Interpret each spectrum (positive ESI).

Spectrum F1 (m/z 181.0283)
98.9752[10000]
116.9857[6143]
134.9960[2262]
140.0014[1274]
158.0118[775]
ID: Reads as calcium adduct ion (CaC6H9N2O2+). Retention 2.0 min.

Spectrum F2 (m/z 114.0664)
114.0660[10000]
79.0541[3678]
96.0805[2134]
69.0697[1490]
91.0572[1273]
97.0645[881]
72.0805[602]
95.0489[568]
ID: Ion formula probably C4H8N3O+. Retention 1.5 min.

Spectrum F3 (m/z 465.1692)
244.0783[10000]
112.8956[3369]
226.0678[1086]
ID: Tentatively N-acetylglucosamine, CC(=O)NC1C(O)OC(CO)C(O)C1O or a related isomer (C8H15NO6, [2M+Na]+). This ion alone may not settle the call. Retention 1.9 min.
Fragment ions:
- 226.0678 = C8H13NNaO5+
- 244.0783 = C8H15NNaO6+

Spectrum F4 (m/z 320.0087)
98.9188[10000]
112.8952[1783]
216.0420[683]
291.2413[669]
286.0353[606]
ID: Likely inorganic or metal-containing ion. Retention 1.7 min.

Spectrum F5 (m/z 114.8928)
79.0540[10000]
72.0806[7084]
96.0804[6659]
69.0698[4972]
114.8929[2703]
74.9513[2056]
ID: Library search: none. No confident formula. Retention 2.0 min.

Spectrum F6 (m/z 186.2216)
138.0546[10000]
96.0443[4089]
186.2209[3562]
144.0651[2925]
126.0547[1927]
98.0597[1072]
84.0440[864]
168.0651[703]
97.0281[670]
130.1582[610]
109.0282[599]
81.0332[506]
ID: The ion is C12H28N+. Much of the strong signal is not assigned to this ion. Retention 1.7 min.

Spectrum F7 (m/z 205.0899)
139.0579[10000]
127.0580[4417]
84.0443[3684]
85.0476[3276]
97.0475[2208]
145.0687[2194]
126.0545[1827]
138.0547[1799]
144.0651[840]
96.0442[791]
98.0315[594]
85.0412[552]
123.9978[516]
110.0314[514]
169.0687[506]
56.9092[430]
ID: The ion is C8H14NO5+. The selected precursor is its M+1 isotope peak. Retention 2.0 min.

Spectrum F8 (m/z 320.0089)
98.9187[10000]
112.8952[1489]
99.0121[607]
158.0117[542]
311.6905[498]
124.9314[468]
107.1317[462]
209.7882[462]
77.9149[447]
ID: Likely inorganic or metal-containing ion. Retention 1.9 min.

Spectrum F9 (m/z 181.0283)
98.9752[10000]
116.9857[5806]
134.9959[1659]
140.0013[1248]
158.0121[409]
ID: Reads as calcium adduct ion (CaC6H9N2O2+). Retention 1.4 min.

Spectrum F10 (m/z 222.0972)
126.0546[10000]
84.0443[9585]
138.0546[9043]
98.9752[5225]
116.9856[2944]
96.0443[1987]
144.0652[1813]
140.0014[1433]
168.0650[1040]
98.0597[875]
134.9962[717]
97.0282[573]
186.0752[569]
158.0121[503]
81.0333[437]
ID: [M+H]+ of C8H15NO6; probably N-acetylglucosamine, CC(=O)NC1C(O)OC(CO)C(O)C1O or a near isomer. Retention 1.7 min.
Fragment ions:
- 81.0333 = C5H5O+
- 84.0443 = C4H6NO+
- 96.0443 = C5H6NO+
- 97.0282 = C5H5O2+
- 98.0597 = C5H8NO+
- 126.0546 = C6H8NO2+ (loss of C2H8O4)
- 138.0546 = C7H8NO2+ (loss of CH8O4)
- 144.0652 = C6H10NO3+ (loss of C2H6O3)
- 168.0650 = C8H10NO3+ (loss of 3 H2O)
- 186.0752 = C8H12NO4+ (loss of 2 H2O)
Possible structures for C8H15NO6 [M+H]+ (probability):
- N-acetylglucosamine, CC(=O)NC1C(O)OC(CO)C(O)C1O, p=0.35
- N-Acetyl-D-Mannosamine, CC(=O)NC(C=O)C(O)C(O)C(O)CO, p=0.12
- none of these, p=0.53

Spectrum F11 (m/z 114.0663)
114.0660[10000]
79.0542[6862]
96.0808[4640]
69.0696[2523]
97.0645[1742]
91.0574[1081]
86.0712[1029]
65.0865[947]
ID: Ion formula probably C4H8N3O+. The call may need more than this one scan. Retention 1.7 min.

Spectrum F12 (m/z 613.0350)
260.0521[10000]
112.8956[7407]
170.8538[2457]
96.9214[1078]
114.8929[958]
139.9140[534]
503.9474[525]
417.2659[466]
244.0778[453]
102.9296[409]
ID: Likely inorganic or metal-containing ion. Retention 1.9 min.

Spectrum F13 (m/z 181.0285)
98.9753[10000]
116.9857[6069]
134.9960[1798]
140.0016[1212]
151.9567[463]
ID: Reads as calcium adduct ion (CaC6H9N2O2+). Retention 1.9 min.

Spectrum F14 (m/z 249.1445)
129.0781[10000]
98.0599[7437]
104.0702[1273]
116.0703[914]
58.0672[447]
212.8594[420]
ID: Ion formula probably C10H21N2O5+. This ion alone may not settle the call. Retention 1.5 min.
Fragment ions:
- 98.0599 = C5H8NO+
- 104.0702 = C4H10NO2+
- 116.0703 = C5H10NO2+

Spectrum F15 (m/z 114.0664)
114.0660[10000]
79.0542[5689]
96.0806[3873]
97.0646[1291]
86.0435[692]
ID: Ion formula probably C4H8N3O+. The call may need more than this one scan. Retention 1.6 min.

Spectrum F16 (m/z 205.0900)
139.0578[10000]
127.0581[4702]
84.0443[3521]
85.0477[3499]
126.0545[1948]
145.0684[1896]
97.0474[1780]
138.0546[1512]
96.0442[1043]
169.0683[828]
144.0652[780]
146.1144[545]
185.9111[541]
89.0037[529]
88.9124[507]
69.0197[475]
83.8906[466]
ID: The ion is C8H14NO5+. The selected precursor is its M+1 isotope peak. Retention 1.9 min.

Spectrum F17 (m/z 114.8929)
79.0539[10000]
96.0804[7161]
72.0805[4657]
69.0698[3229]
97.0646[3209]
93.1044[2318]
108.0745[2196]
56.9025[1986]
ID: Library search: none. No confident formula. Retention 1.7 min.

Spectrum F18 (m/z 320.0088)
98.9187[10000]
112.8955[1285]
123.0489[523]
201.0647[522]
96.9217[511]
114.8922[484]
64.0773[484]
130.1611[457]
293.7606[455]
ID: Likely inorganic or metal-containing ion. Retention 1.8 min.

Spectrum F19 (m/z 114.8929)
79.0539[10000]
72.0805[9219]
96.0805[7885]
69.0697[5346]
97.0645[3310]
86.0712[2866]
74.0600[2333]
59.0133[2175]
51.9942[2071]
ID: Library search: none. No confident formula. Retention 1.6 min.

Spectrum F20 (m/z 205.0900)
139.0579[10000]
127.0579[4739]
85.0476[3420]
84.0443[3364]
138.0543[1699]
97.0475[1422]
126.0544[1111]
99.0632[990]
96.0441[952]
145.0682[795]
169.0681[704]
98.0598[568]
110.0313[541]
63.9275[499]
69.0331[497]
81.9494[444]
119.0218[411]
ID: The ion is C8H14NO5+. The selected precursor is its M+1 isotope peak. Retention 1.9 min.

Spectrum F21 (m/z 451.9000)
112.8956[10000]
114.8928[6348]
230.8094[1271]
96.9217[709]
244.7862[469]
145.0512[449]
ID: Likely inorganic or metal-containing ion. Retention 2.0 min.

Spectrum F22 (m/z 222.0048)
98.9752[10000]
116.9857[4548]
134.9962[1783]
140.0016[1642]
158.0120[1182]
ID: Reads as calcium adduct ion (CaC6H9NO4Na+). Retention 1.4 min.

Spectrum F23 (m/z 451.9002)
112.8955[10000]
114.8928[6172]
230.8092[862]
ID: Likely inorganic or metal-containing ion. Retention 1.8 min.

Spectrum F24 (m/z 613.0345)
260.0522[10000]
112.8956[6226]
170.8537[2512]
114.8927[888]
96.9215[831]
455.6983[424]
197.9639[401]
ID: Likely inorganic or metal-containing ion. Retention 2.0 min.

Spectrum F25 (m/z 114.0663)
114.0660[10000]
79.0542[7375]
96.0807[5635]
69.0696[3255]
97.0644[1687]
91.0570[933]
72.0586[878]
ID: Ion formula probably C4H8N3O+. Retention 1.8 min.

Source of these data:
Instrument: Thermo Fusion
Material: metabolite standards
Method: positive ion mode
Run type: standard
Study: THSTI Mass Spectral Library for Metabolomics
